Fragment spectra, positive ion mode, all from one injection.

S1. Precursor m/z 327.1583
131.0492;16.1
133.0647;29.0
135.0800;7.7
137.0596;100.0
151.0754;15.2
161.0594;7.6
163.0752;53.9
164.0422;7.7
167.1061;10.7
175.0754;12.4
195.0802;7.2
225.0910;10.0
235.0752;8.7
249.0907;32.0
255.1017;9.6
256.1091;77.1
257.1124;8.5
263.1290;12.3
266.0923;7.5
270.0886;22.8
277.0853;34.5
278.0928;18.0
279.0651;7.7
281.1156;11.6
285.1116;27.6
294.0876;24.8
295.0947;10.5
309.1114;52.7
Composition C20H23O4+; not identified further. (p = 1.00). RT = 188 s.
Ranked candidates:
Secoisolariciresinol, COc1cc(CC(CO)C(CO)Cc2ccc(O)c(OC)c2)ccc1O as [M+H-2H2O]+ 30%
C=CCc1ccc(OOc2ccc(CC=C)cc2OC)c(OC)c1 as [M+H]+ 6%
CC=Cc1cc(OC)c2c(c1)C(C)C(c1ccc(O)c(OC)c1)O2 as [M+H]+ 5%
none of these 59%
Peak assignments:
131.0492 C9H7O+ (C11H16O3 lost)
133.0647 C9H9O+ (C11H14O3 lost)
135.0800 C9H11O+ (C11H12O3 lost)
137.0596 C8H9O2+ (C12H14O2 lost)
151.0754 C9H11O2+ (C11H12O2 lost)
161.0594 C10H9O2+ (C10H14O2 lost)
163.0752 C10H11O2+ (C10H12O2 lost)
167.1061 C10H15O2+ (C10H8O2 lost)
175.0754 C11H11O2+ (C9H12O2 lost)
195.0802 C14H11O+ (C6H12O3 lost)
225.0910 C15H13O2+ (C5H10O2 lost)
249.0907 C17H13O2+ (C3H10O2 lost)
255.1017 C16H15O3+ (C4H8O lost)
256.1091 C16H16O3+•
270.0886 C16H14O4+•
285.1116 C17H17O4+ (C3H6 lost)

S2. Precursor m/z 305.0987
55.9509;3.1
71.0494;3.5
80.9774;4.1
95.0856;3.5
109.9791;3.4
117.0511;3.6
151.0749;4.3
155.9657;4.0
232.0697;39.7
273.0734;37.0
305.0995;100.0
Tentative composition C14H18NaO6+. (p = 0.85). RT = 171 s.
Ranked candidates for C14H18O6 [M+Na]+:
methyl 2-(4-butanoyl-5-hydroxy-2-methoxyphenoxy)acetate, CCCC(=O)c1cc(OC)c(OCC(=O)OC)cc1O 14%
none of these 86%
Peak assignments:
71.0494 C4H7O+
95.0856 C7H11+
151.0749 C9H11O2+ (C5H7NaO4 lost)
232.0697 C11H13NaO4+•
273.0734 C13H14NaO5+ (CH4O lost)
305.0995 C14H18NaO6+ precursor

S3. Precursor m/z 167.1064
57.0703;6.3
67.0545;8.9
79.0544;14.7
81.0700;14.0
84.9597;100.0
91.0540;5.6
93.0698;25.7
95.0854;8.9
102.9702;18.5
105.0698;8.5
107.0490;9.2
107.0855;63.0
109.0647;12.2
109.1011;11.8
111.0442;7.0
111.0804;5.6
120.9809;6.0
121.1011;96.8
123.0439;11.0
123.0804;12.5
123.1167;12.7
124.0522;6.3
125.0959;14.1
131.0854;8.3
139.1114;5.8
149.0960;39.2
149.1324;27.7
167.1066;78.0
Composition C10H15O2+; not identified further. (p = 1.00). RT = 182 s.
Peak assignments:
57.0703 C4H9+ (C6H6O2 lost)
67.0545 C5H7+ (C5H8O2 lost)
79.0544 C6H7+ (C4H8O2 lost)
81.0700 C6H9+ (C4H6O2 lost)
91.0540 C7H7+ (C3H8O2 lost)
93.0698 C7H9+ (C3H6O2 lost)
95.0854 C7H11+ (C3H4O2 lost)
105.0698 C8H9+ (C2H6O2 lost)
107.0490 C7H7O+ (C3H8O lost)
107.0855 C8H11+ (C2H4O2 lost)
109.0647 C7H9O+ (C3H6O lost)
109.1011 C8H13+ (C2H2O2 lost)
111.0442 C6H7O2+ (C4H8 lost)
111.0804 C7H11O+ (C3H4O lost)
121.1011 C9H13+ (CH2O2 lost)
123.0439 C7H7O2+ (C3H8 lost)
123.0804 C8H11O+ (C2H4O lost)
123.1167 C9H15+ (CO2 lost)
125.0959 C8H13O+ (C2H2O lost)
131.0854 C10H11+ (2 H2O lost)
139.1114 C9H15O+ (CO lost)
149.0960 C10H13O+ (H2O lost)
167.1066 C10H15O2+ precursor

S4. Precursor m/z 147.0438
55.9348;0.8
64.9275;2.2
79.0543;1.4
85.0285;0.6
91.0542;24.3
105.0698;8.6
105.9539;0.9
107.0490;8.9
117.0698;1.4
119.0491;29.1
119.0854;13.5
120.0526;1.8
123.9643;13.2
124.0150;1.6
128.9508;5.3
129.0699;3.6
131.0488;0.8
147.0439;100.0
Composition C9H7O2+; not identified further. This scan alone may not settle the call. (p = 0.98). RT = 177 s.
Peak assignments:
91.0542 C7H7+ (C2O2 lost)
119.0491 C8H7O+ (CO lost)
147.0439 C9H7O2+ precursor

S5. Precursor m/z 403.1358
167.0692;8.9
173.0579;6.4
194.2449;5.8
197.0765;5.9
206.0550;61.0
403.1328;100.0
Formula: undetermined. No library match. RT = 172 s

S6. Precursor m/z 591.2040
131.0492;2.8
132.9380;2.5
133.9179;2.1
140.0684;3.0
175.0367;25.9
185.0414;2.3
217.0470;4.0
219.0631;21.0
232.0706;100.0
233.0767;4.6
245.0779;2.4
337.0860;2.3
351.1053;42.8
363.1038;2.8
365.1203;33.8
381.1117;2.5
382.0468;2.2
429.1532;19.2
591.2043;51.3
[M+Na]+ of C27H36O13; a weak lead is Citrusin B, COc1cc(C(O)C(CO)Oc2c(OC)cc(C=CCO)cc2OC)ccc1OC1OC(CO)C(O)C(O)C1O or something close to it. Class: Lignan glycosides. (p = 0.60). RT = 174 s.
Ranked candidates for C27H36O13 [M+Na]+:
Citrusin B, COc1cc(C(O)C(CO)Oc2c(OC)cc(C=CCO)cc2OC)ccc1OC1OC(CO)C(O)C(O)C1O 60%
none of these 40%
Peak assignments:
175.0367 C8H8NaO3+
217.0470 C10H10NaO4+
219.0631 C10H12NaO4+
232.0706 C11H13NaO4+•
351.1053 C15H20NaO8+
365.1203 C16H22NaO8+
591.2043 C27H36NaO13+ precursor

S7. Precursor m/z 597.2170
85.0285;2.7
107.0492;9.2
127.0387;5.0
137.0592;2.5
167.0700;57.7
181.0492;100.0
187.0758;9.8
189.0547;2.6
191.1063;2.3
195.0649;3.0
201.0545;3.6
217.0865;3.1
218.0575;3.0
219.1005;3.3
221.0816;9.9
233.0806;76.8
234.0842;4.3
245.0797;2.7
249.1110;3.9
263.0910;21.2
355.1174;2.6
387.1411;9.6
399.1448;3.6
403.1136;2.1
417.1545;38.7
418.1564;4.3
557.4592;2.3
[M+H]+ of C28H36O14; a weak lead is COc1cc(C(=O)C2COC(c3cc(OC)c(OC4OC(CO)C(O)C(O)C4O)c(OC)c3)C2CO)cc(OC)c1O or something close to it. (p = 0.51). RT = 181 s.
Peak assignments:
107.0492 C7H7O+
127.0387 C6H7O3+
167.0700 C9H11O3+
181.0492 C9H9O4+
187.0758 C12H11O2+
221.0816 C12H13O4+
233.0806 C13H13O4+
263.0910 C14H15O5+
417.1545 C22H25O8+ (C6H12O6 lost)

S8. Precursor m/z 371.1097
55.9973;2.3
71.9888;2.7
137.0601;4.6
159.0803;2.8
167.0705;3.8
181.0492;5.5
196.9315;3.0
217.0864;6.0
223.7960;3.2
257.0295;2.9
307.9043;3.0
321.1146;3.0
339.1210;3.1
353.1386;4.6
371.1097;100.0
Tentative composition C18H20NaO7+. RT = 173 s

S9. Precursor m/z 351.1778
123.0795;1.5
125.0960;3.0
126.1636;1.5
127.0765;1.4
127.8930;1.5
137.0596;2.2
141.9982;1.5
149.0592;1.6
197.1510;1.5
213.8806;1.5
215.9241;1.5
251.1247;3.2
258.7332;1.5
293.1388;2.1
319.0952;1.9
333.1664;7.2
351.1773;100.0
Fragments with one fitting formula: 125.0960 C8H13O+. Candidate ion formulas, none certain: C17H28NaO6+ 0.28. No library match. RT = 183 s

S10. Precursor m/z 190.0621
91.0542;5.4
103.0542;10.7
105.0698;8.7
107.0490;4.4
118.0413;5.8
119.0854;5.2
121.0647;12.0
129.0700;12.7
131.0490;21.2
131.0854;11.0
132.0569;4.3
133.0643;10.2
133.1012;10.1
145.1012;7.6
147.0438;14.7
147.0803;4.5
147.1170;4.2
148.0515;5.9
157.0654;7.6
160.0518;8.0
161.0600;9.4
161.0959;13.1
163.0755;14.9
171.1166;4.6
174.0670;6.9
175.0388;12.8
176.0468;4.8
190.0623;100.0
Reads as calcium adduct ion (CaC5H14N2O3+). (p = 0.51). RT = 169 s

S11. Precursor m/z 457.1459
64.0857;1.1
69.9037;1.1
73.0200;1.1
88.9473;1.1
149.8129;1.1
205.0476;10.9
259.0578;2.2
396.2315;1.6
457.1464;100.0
Tentative composition C22H26NaO9+. (p = 0.51). RT = 188 s.
Peak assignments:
205.0476 C9H10NaO4+
259.0578 C12H12NaO5+ (C10H14O4 lost)
457.1464 C22H26NaO9+ precursor

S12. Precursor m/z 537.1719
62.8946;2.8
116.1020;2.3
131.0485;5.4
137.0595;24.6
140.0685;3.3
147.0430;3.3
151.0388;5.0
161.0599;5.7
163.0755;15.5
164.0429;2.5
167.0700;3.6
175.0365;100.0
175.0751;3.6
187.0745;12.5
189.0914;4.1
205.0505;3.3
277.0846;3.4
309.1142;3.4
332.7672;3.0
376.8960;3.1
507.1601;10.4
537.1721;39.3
Ion C27H30NaO10+, likely [M+Na]+ of C27H30O10; structure open. (p = 0.86). RT = 186 s.
Ranked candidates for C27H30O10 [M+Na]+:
COc1cc(C(CO)C(=O)c2ccc(OC(CO)C(O)c3ccc(O)c(OC)c3)c(OC)c2)ccc1O 42%
none of these 58%
Peak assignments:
131.0485 C9H7O+
137.0595 C8H9O2+
151.0388 C8H7O3+
161.0599 C10H9O2+
163.0755 C10H11O2+
175.0365 C8H8NaO3+
187.0745 C12H11O2+
189.0914 C12H13O2+
537.1721 C27H30NaO10+ precursor

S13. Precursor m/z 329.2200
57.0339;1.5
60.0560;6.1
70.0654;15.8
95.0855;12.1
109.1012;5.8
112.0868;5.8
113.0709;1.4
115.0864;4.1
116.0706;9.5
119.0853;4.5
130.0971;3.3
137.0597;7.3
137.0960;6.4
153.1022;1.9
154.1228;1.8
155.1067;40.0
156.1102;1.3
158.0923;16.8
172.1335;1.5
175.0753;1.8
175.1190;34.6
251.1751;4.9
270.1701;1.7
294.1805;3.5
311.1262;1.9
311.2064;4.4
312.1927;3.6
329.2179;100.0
Ion C15H29N4O4+, likely [M+H]+ of C15H28N4O4; structure open. (p = 0.71). RT = 176 s.
Peak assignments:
70.0654 C4H8N+
95.0855 C7H11+
109.1012 C8H13+
112.0868 C5H10N3+
115.0864 C5H11N2O+
116.0706 C5H10NO2+
119.0853 C9H11+
130.0971 C5H12N3O+ (C10H17NO3 lost)
137.0597 C8H9O2+ (C7H20N4O2 lost)
137.0960 C9H13O+ (C6H16N4O3 lost)
153.1022 C8H13N2O+ (C7H16N2O3 lost)
154.1228 C9H16NO+ (C6H13N3O3 lost)
155.1067 C9H15O2+ (C6H14N4O2 lost)
158.0923 C6H12N3O2+ (C9H17NO2 lost)
175.0753 C11H11O2+ (C4H18N4O2 lost)
175.1190 C6H15N4O2+ (C9H14O2 lost)
251.1751 C14H23N2O2+ (CH6N2O2 lost)
270.1701 C14H24NO4+ (CH5N3 lost)
294.1805 C15H24N3O3+ (H2O + NH3 lost)
312.1927 C15H26N3O4+ (NH3 lost)
329.2179 C15H29N4O4+ precursor

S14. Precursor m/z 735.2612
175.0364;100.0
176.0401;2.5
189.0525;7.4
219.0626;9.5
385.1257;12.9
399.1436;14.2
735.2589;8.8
Tentative composition C37H44NaO14+. (p = 0.66). RT = 175 s.
Ranked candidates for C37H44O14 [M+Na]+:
COc1cc(C(O)C(CO)Oc2ccc(C(O)C(CO)Oc3ccc(C(O)C(CO)c4ccc(O)c(OC)c4)cc3OC)cc2OC)ccc1O 13%
none of these 87%
Peak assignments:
175.0364 C8H8NaO3+
189.0525 C9H10NaO3+
219.0626 C10H12NaO4+
385.1257 C19H22NaO7+
399.1436 C22H23O7+
735.2589 C37H44NaO14+ precursor

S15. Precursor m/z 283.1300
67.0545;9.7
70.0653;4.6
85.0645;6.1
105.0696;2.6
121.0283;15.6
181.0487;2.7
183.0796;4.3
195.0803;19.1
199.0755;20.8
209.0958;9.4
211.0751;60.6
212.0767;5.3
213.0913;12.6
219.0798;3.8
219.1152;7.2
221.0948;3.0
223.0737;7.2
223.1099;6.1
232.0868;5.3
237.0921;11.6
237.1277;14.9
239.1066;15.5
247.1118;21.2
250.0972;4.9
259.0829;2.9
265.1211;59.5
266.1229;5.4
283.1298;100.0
Mass differences fit H2O to 265.1211, C2H4O2 to 223.1099, CH2O2 + H2O to 219.1152. Fragments with one fitting formula: 85.0645 C5H9O+, 70.0653 C4H8N+, 67.0545 C5H7+. Formula: undetermined. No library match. RT = 182 s

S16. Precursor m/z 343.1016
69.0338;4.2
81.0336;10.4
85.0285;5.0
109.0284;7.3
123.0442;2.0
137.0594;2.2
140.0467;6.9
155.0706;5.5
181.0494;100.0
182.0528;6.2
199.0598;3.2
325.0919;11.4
[M+H-H2O]+ of C15H20O10; a weak lead is COc1cc(C(=O)OCC2OC(O)C(O)C(O)C2O)cc(OC)c1O or something close to it. Class: Tannins. (p = 0.59). RT = 171 s.
Ranked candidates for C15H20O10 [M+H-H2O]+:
COc1cc(C(=O)OCC2OC(O)C(O)C(O)C2O)cc(OC)c1O 59%
Benzoic acid + 1O, 2MeO, O-Hex, COc1cc(C(=O)OC2OC(CO)C(O)C(O)C2O)cc(OC)c1O 5%
none of these 36%
Peak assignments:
69.0338 C4H5O+
81.0336 C5H5O+
85.0285 C4H5O2+
109.0284 C6H5O2+
155.0706 C8H11O3+ (C7H8O6 lost)
181.0494 C9H9O4+ (C6H10O5 lost)
325.0919 C15H17O8+ (H2O lost)

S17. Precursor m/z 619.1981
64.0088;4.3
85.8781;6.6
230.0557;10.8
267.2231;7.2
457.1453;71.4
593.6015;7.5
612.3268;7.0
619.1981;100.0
Tentative composition C28H36NaO14+. (p = 0.72). RT = 178 s.
Peak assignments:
230.0557 C11H11NaO4+•
457.1453 C22H26NaO9+ (C6H10O5 lost)
619.1981 C28H36NaO14+ precursor

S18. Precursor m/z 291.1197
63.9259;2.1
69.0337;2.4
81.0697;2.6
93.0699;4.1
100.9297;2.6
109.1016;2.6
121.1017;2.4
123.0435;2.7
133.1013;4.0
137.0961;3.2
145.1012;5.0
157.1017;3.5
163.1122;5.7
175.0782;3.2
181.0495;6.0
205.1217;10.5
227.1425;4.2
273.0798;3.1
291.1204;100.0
Fragments with one fitting formula: 163.1122 C11H15O+, 145.1012 C11H13+, 137.0961 C9H13O+, 133.1013 C10H13+, 121.1017 C9H13+, 109.1016 C8H13+, 93.0699 C7H9+, 81.0697 C6H9+, 69.0337 C4H5O+. Candidate ion formulas, none certain: C14H20NaO5+ 0.12. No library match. RT = 175 s

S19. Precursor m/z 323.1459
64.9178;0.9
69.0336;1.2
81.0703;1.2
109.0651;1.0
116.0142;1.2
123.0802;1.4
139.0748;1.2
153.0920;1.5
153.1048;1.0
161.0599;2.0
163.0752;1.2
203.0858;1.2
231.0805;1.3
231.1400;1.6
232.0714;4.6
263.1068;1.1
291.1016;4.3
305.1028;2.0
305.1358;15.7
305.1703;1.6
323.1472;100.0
Tentative composition C15H24NaO6+. (p = 0.80). RT = 175 s.
Peak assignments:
69.0336 C4H5O+
81.0703 C6H9+
109.0651 C7H9O+
123.0802 C8H11O+
139.0748 C8H11O2+ (C7H13NaO4 lost)
161.0599 C10H9O2+ (C5H15NaO4 lost)
163.0752 C10H11O2+ (C5H13NaO4 lost)
305.1358 C15H22NaO5+ (H2O lost)
323.1472 C15H24NaO6+ precursor

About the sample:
Instrument: Q Exactive
Preparation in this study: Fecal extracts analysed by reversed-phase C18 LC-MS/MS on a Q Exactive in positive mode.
This injection: run type: medium control
Project: ONR Primary - Rat - fecal
Tags: ONR, Stool, metabolomics, sleep, GNPS
